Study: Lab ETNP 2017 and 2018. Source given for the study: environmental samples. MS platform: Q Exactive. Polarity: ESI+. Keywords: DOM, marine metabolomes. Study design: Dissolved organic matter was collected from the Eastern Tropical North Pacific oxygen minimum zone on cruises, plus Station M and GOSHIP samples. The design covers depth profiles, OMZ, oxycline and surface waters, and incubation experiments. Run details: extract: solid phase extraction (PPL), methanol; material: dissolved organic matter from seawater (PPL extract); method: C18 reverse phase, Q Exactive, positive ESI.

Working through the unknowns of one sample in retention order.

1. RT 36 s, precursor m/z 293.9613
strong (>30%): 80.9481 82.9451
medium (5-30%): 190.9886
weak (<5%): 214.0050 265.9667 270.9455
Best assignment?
Likely inorganic or metal-containing ion.

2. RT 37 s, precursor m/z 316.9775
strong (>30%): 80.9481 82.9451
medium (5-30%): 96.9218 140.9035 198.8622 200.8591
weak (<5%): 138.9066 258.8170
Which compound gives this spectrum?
Likely inorganic or metal-containing ion.

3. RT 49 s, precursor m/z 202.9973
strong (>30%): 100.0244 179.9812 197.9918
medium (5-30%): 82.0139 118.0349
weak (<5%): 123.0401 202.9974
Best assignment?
Reads as magnesium adduct ion (MgC4H7N2O4S+).

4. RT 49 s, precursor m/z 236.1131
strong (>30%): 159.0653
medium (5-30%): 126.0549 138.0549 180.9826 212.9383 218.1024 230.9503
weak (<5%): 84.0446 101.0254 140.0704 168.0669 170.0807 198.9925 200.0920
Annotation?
Tentatively triacetin, CC(=O)OCC(COC(C)=O)OC(C)=O or a related isomer (C9H14O6, [M+NH4]+).
Structure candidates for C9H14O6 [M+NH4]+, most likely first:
- triacetin, CC(=O)OCC(COC(C)=O)OC(C)=O (44%)
- not listed (56%)
Peak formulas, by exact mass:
- 159.0653 C7H11O4+ (C2H7NO2 lost)
- 218.1024 C9H16NO5+ (H2O lost)

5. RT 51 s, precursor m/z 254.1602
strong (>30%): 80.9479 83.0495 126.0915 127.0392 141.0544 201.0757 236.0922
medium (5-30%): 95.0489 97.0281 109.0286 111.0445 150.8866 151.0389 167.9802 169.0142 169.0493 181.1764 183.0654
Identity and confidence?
Formula: undetermined. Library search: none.

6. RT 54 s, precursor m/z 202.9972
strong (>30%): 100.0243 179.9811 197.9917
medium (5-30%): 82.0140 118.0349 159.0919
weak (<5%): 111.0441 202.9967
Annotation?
Reads as magnesium adduct ion (MgC4H7N2O4S+).

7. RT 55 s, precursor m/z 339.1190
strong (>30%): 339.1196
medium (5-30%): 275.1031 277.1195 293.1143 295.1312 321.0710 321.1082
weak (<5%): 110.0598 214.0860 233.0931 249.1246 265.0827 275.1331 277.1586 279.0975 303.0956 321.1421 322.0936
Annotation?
Ion formula probably C15H19N2O7+.
Peak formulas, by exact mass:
- 110.0598 C6H8NO+
- 214.0860 C13H12NO2+
- 233.0931 C12H13N2O3+
- 265.0827 C12H13N2O5+ (C3H6O2 lost)
- 275.1031 C14H15N2O4+ (CH2O2 + H2O lost)
- 277.1195 C14H17N2O4+ (CH2O3 lost)
- 279.0975 C13H15N2O5+ (C2H4O2 lost)
- 293.1143 C14H17N2O5+ (CH2O2 lost)
- 321.1082 C15H17N2O6+ (H2O lost)
- 322.0936 C15H16NO7+ (NH3 lost)
- 339.1196 C15H19N2O7+ (precursor)

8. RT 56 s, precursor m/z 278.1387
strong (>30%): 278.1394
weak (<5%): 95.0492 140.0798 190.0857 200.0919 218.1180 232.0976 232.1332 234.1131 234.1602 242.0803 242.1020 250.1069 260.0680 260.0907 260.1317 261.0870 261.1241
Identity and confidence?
Ion C15H20NO4+, likely [M+H]+ of C15H19NO4; structure open.
Peak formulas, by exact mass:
- 95.0492 C6H7O+
- 190.0857 C11H12NO2+ (C4H8O2 lost)
- 200.0919 C9H14NO4+ (C6H6 lost)
- 218.1180 C13H16NO2+ (C2H4O2 lost)
- 232.0976 C13H14NO3+ (C2H6O lost)
- 232.1332 C14H18NO2+ (CH2O2 lost)
- 234.1131 C13H16NO3+ (C2H4O lost)
- 250.1069 C13H16NO4+ (C2H4 lost)
- 278.1394 C15H20NO4+ (precursor)

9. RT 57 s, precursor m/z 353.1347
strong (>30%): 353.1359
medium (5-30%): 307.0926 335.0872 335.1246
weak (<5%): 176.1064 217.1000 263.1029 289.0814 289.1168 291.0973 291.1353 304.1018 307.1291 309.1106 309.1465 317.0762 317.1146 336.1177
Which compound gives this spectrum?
Ion formula probably C16H21N2O7+. A better scan would help confirm this.
Peak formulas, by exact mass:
- 176.1064 C11H14NO+
- 263.1029 C13H15N2O4+ (C3H6O3 lost)
- 289.0814 C14H13N2O5+ (C2H8O2 lost)
- 291.0973 C14H15N2O5+ (C2H6O2 lost)
- 291.1353 C15H19N2O4+ (CH2O3 lost)
- 307.0926 C14H15N2O6+ (C2H6O lost)
- 307.1291 C15H19N2O5+ (CH2O2 lost)
- 317.1146 C16H17N2O5+ (2 H2O lost)
- 335.1246 C16H19N2O6+ (H2O lost)
- 353.1359 C16H21N2O7+ (precursor)

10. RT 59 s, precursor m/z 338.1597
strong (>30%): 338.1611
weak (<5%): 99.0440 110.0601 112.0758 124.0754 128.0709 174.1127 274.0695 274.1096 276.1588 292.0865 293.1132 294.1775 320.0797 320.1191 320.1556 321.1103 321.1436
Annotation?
Ion formula probably C17H24NO6+. A better scan would help confirm this.

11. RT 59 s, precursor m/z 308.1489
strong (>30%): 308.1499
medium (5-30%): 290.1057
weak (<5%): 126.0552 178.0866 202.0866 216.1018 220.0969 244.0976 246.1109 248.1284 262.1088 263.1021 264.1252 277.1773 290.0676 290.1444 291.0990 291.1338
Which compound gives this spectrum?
Ion formula probably C16H22NO5+. A better scan would help confirm this.

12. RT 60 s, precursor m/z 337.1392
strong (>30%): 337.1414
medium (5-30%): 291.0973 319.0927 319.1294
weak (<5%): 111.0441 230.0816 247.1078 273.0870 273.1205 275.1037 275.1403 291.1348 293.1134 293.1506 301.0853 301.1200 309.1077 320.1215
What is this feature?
Ion formula probably C16H21N2O6+.
Peak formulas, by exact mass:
- 111.0441 C6H7O2+
- 230.0816 C13H12NO3+
- 247.1078 C13H15N2O3+ (C3H6O3 lost)
- 273.0870 C14H13N2O4+ (C2H8O2 lost)
- 273.1205 C12H19NO6+•
- 275.1037 C14H15N2O4+ (C2H6O2 lost)
- 275.1403 C15H19N2O3+ (CH2O3 lost)
- 291.0973 C14H15N2O5+ (C2H6O lost)
- 291.1348 C15H19N2O4+ (CH2O2 lost)
- 293.1134 C14H17N2O5+ (C2H4O lost)
- 293.1506 C15H21N2O4+ (CO2 lost)
- 309.1077 C14H17N2O6+ (C2H4 lost)
- 319.1294 C16H19N2O5+ (H2O lost)
- 337.1414 C16H21N2O6+ (precursor)

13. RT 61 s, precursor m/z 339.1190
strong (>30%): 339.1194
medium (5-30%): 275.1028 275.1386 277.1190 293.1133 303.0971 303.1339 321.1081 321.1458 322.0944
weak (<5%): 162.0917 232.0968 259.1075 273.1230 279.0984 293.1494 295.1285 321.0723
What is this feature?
Ion C15H19N2O7+, likely [M+H]+ of C15H18N2O7; structure open.
Peak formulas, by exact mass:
- 162.0917 C10H12NO+
- 232.0968 C13H14NO3+
- 259.1075 C14H15N2O3+ (CH4O4 lost)
- 275.1028 C14H15N2O4+ (CH2O2 + H2O lost)
- 277.1190 C14H17N2O4+ (CH2O3 lost)
- 279.0984 C13H15N2O5+ (C2H4O2 lost)
- 293.1133 C14H17N2O5+ (CH2O2 lost)
- 295.1285 C14H19N2O5+ (CO2 lost)
- 303.0971 C15H15N2O5+ (2 H2O lost)
- 321.1081 C15H17N2O6+ (H2O lost)
- 339.1194 C15H19N2O7+ (precursor)

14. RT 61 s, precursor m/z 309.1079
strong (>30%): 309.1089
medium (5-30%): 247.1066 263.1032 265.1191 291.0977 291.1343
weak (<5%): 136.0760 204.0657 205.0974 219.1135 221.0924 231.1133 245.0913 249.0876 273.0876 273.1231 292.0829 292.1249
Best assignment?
Ion C14H17N2O6+, likely [M+H]+ of C14H16N2O6; structure open.
Peak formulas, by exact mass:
- 136.0760 C8H10NO+
- 204.0657 C11H10NO3+
- 205.0974 C11H13N2O2+
- 219.1135 C12H15N2O2+ (C2H2O4 lost)
- 221.0924 C11H13N2O3+ (C3H4O3 lost)
- 231.1133 C13H15N2O2+ (CH2O4 lost)
- 245.0913 C13H13N2O3+ (CH2O2 + H2O lost)
- 247.1066 C13H15N2O3+ (CH2O3 lost)
- 249.0876 C12H13N2O4+ (C2H4O2 lost)
- 263.1032 C13H15N2O4+ (CH2O2 lost)
- 265.1191 C13H17N2O4+ (CO2 lost)
- 273.0876 C14H13N2O4+ (2 H2O lost)
- 291.0977 C14H15N2O5+ (H2O lost)
- 292.0829 C14H14NO6+ (NH3 lost)
- 309.1089 C14H17N2O6+ (precursor)

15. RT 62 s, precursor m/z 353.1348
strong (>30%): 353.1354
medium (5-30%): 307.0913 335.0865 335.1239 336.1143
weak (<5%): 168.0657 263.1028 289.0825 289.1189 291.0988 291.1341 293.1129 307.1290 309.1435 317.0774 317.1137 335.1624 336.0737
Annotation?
Ion formula probably C16H21N2O7+.
Peak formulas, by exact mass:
- 168.0657 C8H10NO3+
- 263.1028 C13H15N2O4+ (C3H6O3 lost)
- 289.0825 C14H13N2O5+ (C2H8O2 lost)
- 289.1189 C15H17N2O4+ (CH2O2 + H2O lost)
- 291.0988 C14H15N2O5+ (C2H6O2 lost)
- 291.1341 C15H19N2O4+ (CH2O3 lost)
- 293.1129 C14H17N2O5+ (C2H4O2 lost)
- 307.0913 C14H15N2O6+ (C2H6O lost)
- 307.1290 C15H19N2O5+ (CH2O2 lost)
- 309.1435 C15H21N2O5+ (CO2 lost)
- 317.1137 C16H17N2O5+ (2 H2O lost)
- 335.1239 C16H19N2O6+ (H2O lost)
- 353.1354 C16H21N2O7+ (precursor)

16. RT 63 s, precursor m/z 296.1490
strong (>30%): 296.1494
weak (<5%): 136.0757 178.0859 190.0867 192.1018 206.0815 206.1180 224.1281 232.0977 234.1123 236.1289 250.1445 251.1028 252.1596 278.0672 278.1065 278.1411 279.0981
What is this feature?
Ion formula probably C15H22NO5+. Another ion of the same compound would help confirm this.
Peak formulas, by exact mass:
- 136.0757 C8H10NO+
- 178.0859 C10H12NO2+
- 190.0867 C11H12NO2+
- 192.1018 C11H14NO2+
- 206.0815 C11H12NO3+ (C4H10O2 lost)
- 206.1180 C12H16NO2+ (C3H6O3 lost)
- 224.1281 C12H18NO3+ (C3H4O2 lost)
- 232.0977 C13H14NO3+ (C2H8O2 lost)
- 234.1123 C13H16NO3+ (C2H6O2 lost)
- 236.1289 C13H18NO3+ (C2H4O2 lost)
- 250.1445 C14H20NO3+ (CH2O2 lost)
- 252.1596 C14H22NO3+ (CO2 lost)
- 296.1494 C15H22NO5+ (precursor)

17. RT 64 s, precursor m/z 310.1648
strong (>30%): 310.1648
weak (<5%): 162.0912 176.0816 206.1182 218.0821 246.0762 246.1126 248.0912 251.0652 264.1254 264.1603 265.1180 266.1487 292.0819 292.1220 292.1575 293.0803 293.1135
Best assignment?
Precursor loses CH2O2 to 264.1603. Formula: undetermined. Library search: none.

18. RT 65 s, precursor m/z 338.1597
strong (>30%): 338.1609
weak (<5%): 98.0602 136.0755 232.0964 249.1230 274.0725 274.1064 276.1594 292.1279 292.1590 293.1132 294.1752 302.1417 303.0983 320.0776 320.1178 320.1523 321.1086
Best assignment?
Ion formula probably C17H24NO6+. A better scan would help confirm this.

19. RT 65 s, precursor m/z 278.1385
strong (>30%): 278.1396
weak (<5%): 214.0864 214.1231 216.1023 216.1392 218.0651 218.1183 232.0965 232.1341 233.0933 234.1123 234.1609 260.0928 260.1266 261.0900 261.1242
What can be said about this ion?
Composition C15H20NO4+; not identified further. A better scan would help confirm this.

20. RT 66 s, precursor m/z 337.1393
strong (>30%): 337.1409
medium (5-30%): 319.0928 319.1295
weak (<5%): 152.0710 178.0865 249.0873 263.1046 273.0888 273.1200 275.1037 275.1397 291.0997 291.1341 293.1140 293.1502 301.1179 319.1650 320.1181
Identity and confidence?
Ion formula probably C16H21N2O6+.
Peak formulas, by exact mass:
- 152.0710 C8H10NO2+
- 178.0865 C10H12NO2+
- 249.0873 C12H13N2O4+ (C4H8O2 lost)
- 273.1200 C12H19NO6+•
- 275.1037 C14H15N2O4+ (C2H6O2 lost)
- 275.1397 C15H19N2O3+ (CH2O3 lost)
- 291.1341 C15H19N2O4+ (CH2O2 lost)
- 293.1140 C14H17N2O5+ (C2H4O lost)
- 293.1502 C15H21N2O4+ (CO2 lost)
- 301.1179 C16H17N2O4+ (2 H2O lost)
- 319.1295 C16H19N2O5+ (H2O lost)
- 337.1409 C16H21N2O6+ (precursor)

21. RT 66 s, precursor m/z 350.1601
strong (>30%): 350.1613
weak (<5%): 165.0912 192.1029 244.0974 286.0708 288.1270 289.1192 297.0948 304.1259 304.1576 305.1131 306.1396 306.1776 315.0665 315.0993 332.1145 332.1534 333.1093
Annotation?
Formula: undetermined. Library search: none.

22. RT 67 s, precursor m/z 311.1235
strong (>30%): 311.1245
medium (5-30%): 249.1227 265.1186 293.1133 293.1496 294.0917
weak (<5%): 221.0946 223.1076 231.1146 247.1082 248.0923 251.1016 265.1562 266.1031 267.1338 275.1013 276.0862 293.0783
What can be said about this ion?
Ion C14H19N2O6+, likely [M+H]+ of C14H18N2O6; structure open.
Peak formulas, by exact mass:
- 223.1076 C11H15N2O3+ (C3H4O3 lost)
- 247.1082 C13H15N2O3+ (CH2O2 + H2O lost)
- 248.0923 C13H14NO4+ (CH5NO2 lost)
- 249.1227 C13H17N2O3+ (CH2O3 lost)
- 251.1016 C12H15N2O4+ (C2H4O2 lost)
- 265.1186 C13H17N2O4+ (CH2O2 lost)
- 266.1031 C13H16NO5+ (CH3NO lost)
- 267.1338 C13H19N2O4+ (CO2 lost)
- 276.0862 C14H14NO5+ (H2O + NH3 lost)
- 293.1133 C14H17N2O5+ (H2O lost)
- 311.1245 C14H19N2O6+ (precursor)

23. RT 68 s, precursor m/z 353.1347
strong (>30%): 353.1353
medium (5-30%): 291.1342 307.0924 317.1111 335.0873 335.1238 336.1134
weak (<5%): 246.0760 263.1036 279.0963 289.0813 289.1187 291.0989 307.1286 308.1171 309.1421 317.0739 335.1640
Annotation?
Ion formula probably C16H21N2O7+.
Peak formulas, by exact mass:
- 246.0760 C13H12NO4+
- 263.1036 C13H15N2O4+ (C3H6O3 lost)
- 279.0963 C13H15N2O5+ (C3H6O2 lost)
- 289.0813 C14H13N2O5+ (C2H8O2 lost)
- 289.1187 C15H17N2O4+ (CH2O2 + H2O lost)
- 291.0989 C14H15N2O5+ (C2H6O2 lost)
- 291.1342 C15H19N2O4+ (CH2O3 lost)
- 307.0924 C14H15N2O6+ (C2H6O lost)
- 307.1286 C15H19N2O5+ (CH2O2 lost)
- 335.1238 C16H19N2O6+ (H2O lost)
- 353.1353 C16H21N2O7+ (precursor)

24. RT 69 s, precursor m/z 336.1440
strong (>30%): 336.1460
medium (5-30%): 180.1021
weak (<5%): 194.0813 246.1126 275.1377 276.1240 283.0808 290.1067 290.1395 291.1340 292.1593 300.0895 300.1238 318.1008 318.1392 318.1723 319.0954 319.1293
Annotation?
Precursor loses 2 H2O to 300.1238, CH2O2 to 290.1395. Formula: undetermined. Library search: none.

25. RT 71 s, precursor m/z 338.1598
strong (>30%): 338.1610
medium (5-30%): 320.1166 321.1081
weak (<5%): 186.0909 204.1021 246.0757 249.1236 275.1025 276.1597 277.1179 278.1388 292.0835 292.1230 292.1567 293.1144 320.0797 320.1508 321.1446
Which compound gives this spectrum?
Ion formula probably C17H24NO6+. A better scan would help confirm this.
